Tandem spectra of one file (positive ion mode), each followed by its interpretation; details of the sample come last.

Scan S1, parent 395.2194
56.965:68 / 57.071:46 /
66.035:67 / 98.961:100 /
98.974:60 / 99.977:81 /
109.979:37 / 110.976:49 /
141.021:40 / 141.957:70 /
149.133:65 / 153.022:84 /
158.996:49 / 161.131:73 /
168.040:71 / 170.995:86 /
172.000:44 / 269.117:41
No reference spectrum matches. No confident formula. Low-mass fragments fit 168.040 C6H6N3O3+. Elutes at 13.9 min.

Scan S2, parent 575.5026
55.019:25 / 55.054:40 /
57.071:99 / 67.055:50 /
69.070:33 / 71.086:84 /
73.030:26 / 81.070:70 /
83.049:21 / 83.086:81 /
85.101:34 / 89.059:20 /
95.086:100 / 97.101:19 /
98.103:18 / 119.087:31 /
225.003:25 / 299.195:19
Likely formula C37H68O5 ([M+H-H2O]+, ion C37H67O4+). Class: Glycerolipids. Confidence 0.89. Elutes at 13.9 min.
Peak formulas, by exact mass: m/z 97.101 C7H13+; m/z 95.086 C7H11+; m/z 85.101 C6H13+; m/z 83.086 C6H11+; m/z 83.049 C5H7O+; m/z 81.070 C6H9+; m/z 71.086 C5H11+; m/z 69.070 C5H9+; m/z 67.055 C5H7+; m/z 57.071 C4H9+; m/z 55.054 C4H7+

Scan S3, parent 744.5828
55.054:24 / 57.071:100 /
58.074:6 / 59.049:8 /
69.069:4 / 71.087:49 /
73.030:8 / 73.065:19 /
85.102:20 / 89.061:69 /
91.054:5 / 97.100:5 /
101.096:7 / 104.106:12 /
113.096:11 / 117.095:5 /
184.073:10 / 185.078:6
Tentatively CCCCCCCCCCCCCCCCOCCOCCOCCOCCOCCOCCOCCOCCOCCOCCOCCO or a related isomer (C38H78O12, [M+NH4]+). This scan alone may not settle the call. Confidence 0.52. Elutes at 14.0 min.
Peak formulas, by exact mass: m/z 184.073 C9H12O4+•; m/z 113.096 C7H13O+; m/z 101.096 C6H13O+; m/z 91.054 C7H7+; m/z 85.102 C6H13+; m/z 73.065 C4H9O+; m/z 69.069 C5H9+; m/z 59.049 C3H7O+; m/z 57.071 C4H9+; m/z 55.054 C4H7+
Chance of each structure for C38H78O12 [M+NH4]+: CCCCCCCCCCCCCCCCOCCOCCOCCOCCOCCOCCOCCOCCOCCOCCOCCO (40%); something else (60%)

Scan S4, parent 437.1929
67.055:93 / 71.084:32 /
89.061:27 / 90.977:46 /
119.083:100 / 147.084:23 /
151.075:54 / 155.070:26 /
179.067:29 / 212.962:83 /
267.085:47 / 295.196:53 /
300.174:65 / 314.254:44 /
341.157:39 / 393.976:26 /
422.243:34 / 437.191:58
Ion formula probably C24H30NaO6+. This scan alone may not settle the call. Elutes at 13.9 min.

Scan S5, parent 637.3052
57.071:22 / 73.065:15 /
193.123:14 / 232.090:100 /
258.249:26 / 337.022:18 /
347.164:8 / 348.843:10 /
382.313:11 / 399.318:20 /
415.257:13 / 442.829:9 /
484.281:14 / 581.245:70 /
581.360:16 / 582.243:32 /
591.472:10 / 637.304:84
Ion formula probably C37H43FN2NaO5+. This scan alone may not settle the call. Elutes at 13.9 min.

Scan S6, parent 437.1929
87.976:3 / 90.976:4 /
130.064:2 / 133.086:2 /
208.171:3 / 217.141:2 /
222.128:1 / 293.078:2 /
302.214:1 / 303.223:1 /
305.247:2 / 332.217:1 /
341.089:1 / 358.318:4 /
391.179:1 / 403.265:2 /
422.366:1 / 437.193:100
Ion formula probably C24H30NaO6+. This scan alone may not settle the call. Elutes at 13.9 min.

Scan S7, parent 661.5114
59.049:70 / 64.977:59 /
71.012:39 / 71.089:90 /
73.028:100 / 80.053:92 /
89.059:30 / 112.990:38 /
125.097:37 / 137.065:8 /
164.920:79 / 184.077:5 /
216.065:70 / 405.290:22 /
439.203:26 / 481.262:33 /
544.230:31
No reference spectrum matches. No confident formula. Low-mass fragments fit 73.028 C3H5O2+, 71.012 C3H3O2+. Elutes at 13.9 min.

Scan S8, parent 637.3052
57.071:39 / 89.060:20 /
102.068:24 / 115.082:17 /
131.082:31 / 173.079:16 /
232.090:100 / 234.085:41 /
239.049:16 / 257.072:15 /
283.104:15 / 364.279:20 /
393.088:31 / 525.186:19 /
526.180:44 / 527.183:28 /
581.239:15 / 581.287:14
Tentatively CC(C)c1c(C(=O)Nc2ccccc2)c(-c2ccccc2)c(-c2ccc(F)cc2)n1CCC(O)CC(O)CC(=O)OC(C)(C)C (C37H43FN2O5, [M+Na]+). This scan alone may not settle the call. Confidence 0.59. Elutes at 13.9 min.
Peak formulas, by exact mass: m/z 393.088 C21H14FN2O5+; m/z 283.104 C14H16N2NaO3+; m/z 257.072 C14H10FN2O2+; m/z 234.085 C17H11F+•; m/z 232.090 C14H13FO2+•; m/z 173.079 C6H14NaO4+; m/z 131.082 C5H11N2O2+; m/z 57.071 C4H9+
Chance of each structure for C37H43FN2O5 [M+Na]+: CC(C)c1c(C(=O)Nc2ccccc2)c(-c2ccccc2)c(-c2ccc(F)cc2)n1CCC(O)CC(O)CC(=O)OC(C)(C)C (59%); something else (41%)

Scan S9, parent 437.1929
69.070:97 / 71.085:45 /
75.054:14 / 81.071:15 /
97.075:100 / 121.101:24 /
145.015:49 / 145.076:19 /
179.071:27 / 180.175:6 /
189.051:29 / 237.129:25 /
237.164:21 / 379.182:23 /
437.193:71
Ion formula probably C24H30NaO6+. This scan alone may not settle the call. Elutes at 13.9 min.

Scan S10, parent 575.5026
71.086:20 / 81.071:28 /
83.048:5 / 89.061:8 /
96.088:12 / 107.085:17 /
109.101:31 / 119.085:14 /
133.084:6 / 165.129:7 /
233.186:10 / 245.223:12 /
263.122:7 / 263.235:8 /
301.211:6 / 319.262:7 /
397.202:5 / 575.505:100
The ion is C37H67O4+. Elutes at 13.9 min.

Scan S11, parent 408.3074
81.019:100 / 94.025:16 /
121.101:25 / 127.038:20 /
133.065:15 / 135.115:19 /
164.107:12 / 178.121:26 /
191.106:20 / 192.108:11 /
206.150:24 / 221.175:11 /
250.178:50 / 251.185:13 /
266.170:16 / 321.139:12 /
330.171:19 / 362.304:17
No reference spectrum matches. No confident formula. Low-mass fragments fit 164.107 C10H14NO+, 121.101 C9H13+. Elutes at 14.0 min.

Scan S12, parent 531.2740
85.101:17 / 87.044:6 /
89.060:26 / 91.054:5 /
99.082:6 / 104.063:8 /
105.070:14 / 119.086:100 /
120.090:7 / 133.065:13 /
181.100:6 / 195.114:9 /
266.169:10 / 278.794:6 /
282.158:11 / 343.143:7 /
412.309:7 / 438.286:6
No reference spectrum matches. No confident formula. Low-mass fragments fit 119.086 C9H11+, 105.070 C8H9+, 87.044 C4H7O2+, 85.101 C6H13+. Elutes at 14.0 min.

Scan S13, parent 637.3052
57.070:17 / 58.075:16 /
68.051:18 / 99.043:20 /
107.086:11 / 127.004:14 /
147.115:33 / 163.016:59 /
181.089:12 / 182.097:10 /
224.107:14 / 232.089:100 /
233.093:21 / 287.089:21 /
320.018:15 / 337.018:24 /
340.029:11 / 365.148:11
Ion formula probably C33H51O8P2+. This scan alone may not settle the call. Elutes at 13.9 min.

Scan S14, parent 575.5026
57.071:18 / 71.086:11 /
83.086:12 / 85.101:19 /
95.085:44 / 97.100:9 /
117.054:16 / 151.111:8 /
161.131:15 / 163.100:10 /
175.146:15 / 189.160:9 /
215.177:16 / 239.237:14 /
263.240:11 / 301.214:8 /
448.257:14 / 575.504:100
Ion formula probably C37H67O4+. Confidence 0.80. Elutes at 13.9 min.
Peak formulas, by exact mass: m/z 575.504 C37H67O4+ precursor; m/z 239.237 C16H31O+; m/z 151.111 C10H15O+; m/z 117.054 C5H9O3+; m/z 97.100 C7H13+; m/z 95.085 C7H11+; m/z 85.101 C6H13+; m/z 83.086 C6H11+; m/z 71.086 C5H11+; m/z 57.071 C4H9+

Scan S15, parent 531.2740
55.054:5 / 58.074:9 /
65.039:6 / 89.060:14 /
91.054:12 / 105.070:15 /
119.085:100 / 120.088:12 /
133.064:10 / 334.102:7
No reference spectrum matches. No confident formula. Low-mass fragments fit 119.085 C9H11+, 105.070 C8H9+, 91.054 C7H7+, 89.060 C4H9O2+. Elutes at 14.0 min.

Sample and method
Species: Tolypocladium inflatum
Mass spectrometer: 6545 Q-TOF LC/MS
Preparation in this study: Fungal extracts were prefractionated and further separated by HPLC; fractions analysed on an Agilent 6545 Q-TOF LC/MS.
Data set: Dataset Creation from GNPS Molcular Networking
